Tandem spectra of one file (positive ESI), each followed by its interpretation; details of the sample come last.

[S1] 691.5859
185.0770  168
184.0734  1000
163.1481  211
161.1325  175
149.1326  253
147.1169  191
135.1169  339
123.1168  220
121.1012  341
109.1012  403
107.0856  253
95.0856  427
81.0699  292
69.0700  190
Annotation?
Fragments with one fitting formula: 163.1481 C12H19+, 161.1325 C12H17+, 149.1326 C11H17+, 147.1169 C11H15+, 135.1169 C10H15+, 123.1168 C9H15+, 121.1012 C9H13+, 109.1012 C8H13+, 107.0856 C8H11+, 95.0856 C7H11+, 81.0699 C6H9+, 69.0700 C5H9+. Formula: undetermined. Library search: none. RT = 482 s

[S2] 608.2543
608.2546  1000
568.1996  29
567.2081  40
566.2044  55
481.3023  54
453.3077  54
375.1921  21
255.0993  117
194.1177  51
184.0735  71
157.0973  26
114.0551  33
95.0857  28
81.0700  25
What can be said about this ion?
Fragments with one fitting formula: 157.0973 C7H13N2O2+, 114.0551 C5H8NO2+, 95.0857 C7H11+, 81.0700 C6H9+. Formula: undetermined. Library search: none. RT = 484 s

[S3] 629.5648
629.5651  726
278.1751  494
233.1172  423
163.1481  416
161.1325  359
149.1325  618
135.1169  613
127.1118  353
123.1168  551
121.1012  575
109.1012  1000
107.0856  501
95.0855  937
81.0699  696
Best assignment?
Candidate ion formulas, none certain: C45H73O+ 0.61; C37H77N2O3S+ 0.32. If right, neutral C45H72O, [M+H]+. Under C45H73O+: main product ions: 163.1481 C12H19+, 161.1325 C12H17+, 149.1325 C11H17+, 135.1169 C10H15+, 127.1118 C8H15O+, 123.1168 C9H15+, 121.1012 C9H13+, 109.1012 C8H13+, 107.0856 C8H11+, 95.0855 C7H11+, 81.0699 C6H9+. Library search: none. RT = 484 s

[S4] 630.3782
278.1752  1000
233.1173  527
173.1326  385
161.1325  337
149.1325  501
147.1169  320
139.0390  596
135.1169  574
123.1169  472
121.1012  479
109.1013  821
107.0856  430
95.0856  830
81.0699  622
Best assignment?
Fragments with one fitting formula: 173.1326 C13H17+, 161.1325 C12H17+, 149.1325 C11H17+, 147.1169 C11H15+, 139.0390 C7H7O3+, 135.1169 C10H15+, 123.1169 C9H15+, 121.1012 C9H13+, 109.1013 C8H13+, 107.0856 C8H11+, 95.0856 C7H11+, 81.0699 C6H9+. Candidate ion formulas, none certain: C39H52NO6+ 0.45; C32H57NO9P+ 0.11. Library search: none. RT = 485 s

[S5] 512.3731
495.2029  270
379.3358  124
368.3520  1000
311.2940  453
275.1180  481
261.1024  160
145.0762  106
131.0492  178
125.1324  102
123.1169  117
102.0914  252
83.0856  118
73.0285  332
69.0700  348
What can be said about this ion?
Tentative composition C32H50NO4+. A better scan would help confirm this. RT = 486 s.
Peaks: 69.0700 = C5H9+; 73.0285 = C3H5O2+; 83.0856 = C6H11+; 102.0914 = C5H12NO+; 123.1169 = C9H15+; 125.1324 = C9H17+; 131.0492 = C9H7O+; 311.2940 = C20H39O2+; 379.3358 = C28H43+ (C4H7NO4 lost)
Structure candidates for C32H49NO4 [M+H]+, most likely first: 1-(ergostan-3beta-yl)-aspartate, CC(C)C(C)C=CC(C)C1CCC2C3=CC=C4CC(OC(=O)C(N)CC(=O)O)CCC4(C)C3CCC21C, p=0.22; not listed, p=0.78

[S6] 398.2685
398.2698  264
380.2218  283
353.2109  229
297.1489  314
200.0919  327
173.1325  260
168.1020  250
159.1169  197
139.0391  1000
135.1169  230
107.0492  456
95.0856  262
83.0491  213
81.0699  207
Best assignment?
Tentative composition C25H36NO3+. RT = 486 s.
Peaks: 81.0699 = C6H9+; 83.0491 = C5H7O+; 95.0856 = C7H11+; 107.0492 = C7H7O+; 135.1169 = C10H15+; 139.0391 = C7H7O3+; 159.1169 = C12H15+; 168.1020 = C9H14NO2+; 173.1325 = C13H17+; 297.1489 = C19H21O3+ (C6H15N lost); 353.2109 = C23H29O3+ (C2H7N lost); 398.2698 = C25H36NO3+ (precursor)
Structure candidates for C25H35NO3 [M+H]+, most likely first: CC(C=CC1=C(C)CCCC1(C)C)=CC=CC(C)=CCOC(=O)C1CCC(=O)N1, p=0.10; not listed, p=0.90

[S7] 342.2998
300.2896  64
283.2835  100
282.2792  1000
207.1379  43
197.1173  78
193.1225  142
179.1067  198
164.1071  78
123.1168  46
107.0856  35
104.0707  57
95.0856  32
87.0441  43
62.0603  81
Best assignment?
Tentative composition C20H40NO3+. RT = 486 s.
Peaks: 62.0603 = C2H8NO+; 87.0441 = C4H7O2+; 104.0707 = C4H10NO2+; 123.1168 = C9H15+; 164.1071 = C10H14NO+ (C10H26O2 lost); 179.1067 = C11H15O2+ (C9H25NO lost); 282.2792 = C18H36NO+ (C2H4O2 lost); 300.2896 = C18H38NO2+ (C2H2O lost)

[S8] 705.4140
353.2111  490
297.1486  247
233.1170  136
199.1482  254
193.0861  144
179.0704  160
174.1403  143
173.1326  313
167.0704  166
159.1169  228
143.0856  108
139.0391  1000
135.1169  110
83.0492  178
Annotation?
Tentative composition C46H57O6+. This ion alone may not settle the call. RT = 487 s.
Peaks: 83.0492 = C5H7O+; 135.1169 = C10H15+; 139.0391 = C7H7O3+; 143.0856 = C11H11+; 159.1169 = C12H15+; 167.0704 = C9H11O3+; 173.1326 = C13H17+; 174.1403 = C13H18+•; 179.0704 = C10H11O3+; 193.0861 = C11H13O3+; 199.1482 = C15H19+; 233.1170 = C14H17O3+; 297.1486 = C19H21O3+; 353.2111 = C23H29O3+

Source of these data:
Source given for the study: Alternaria
Acquired on: Q Exactive
Time: 3 weeks
Method: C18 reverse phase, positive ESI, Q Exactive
Material: fungal culture extract
Extract: ethyl acetate
Data set: Chemical and Genetic Fungal Diversity
